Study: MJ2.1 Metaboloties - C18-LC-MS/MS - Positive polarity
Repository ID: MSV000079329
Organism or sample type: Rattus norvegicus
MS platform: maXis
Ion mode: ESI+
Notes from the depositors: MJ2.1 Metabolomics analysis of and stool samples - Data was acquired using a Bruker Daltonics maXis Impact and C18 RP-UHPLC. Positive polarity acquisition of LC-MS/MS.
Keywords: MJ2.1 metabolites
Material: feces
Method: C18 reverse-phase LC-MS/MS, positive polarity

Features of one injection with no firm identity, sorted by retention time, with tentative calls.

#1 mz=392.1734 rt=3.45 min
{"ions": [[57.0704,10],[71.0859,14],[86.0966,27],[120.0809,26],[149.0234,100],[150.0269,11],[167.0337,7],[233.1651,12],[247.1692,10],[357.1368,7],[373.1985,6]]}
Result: Fragments with one fitting formula: 120.0809 C8H10N+, 86.0966 C5H12N+, 71.0859 C5H11+, 57.0704 C4H9+.

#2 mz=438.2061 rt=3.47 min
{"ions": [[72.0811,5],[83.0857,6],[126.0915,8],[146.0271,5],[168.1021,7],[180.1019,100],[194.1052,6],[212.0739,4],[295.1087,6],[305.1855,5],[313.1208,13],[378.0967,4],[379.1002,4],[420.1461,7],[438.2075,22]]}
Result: Best ion formula, uncertain: C21H32N3O5S+.
Fragment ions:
72.0811 C4H10N+
83.0857 C6H11+
126.0915 C7H12NO+
146.0271 C5H8NO2S+
168.1021 C9H14NO2+
180.1019 C10H14NO2+
212.0739 C10H14NO2S+
305.1855 C17H25N2O3+
313.1208 C14H21N2O4S+
438.2075 C21H32N3O5S+ precursor

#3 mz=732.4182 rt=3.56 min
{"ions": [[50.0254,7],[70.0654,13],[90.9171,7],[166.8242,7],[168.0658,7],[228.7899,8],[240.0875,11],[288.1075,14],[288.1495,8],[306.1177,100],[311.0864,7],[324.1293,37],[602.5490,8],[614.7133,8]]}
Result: Fragments with one fitting formula: 168.0658 C8H10NO3+, 70.0654 C4H8N+.
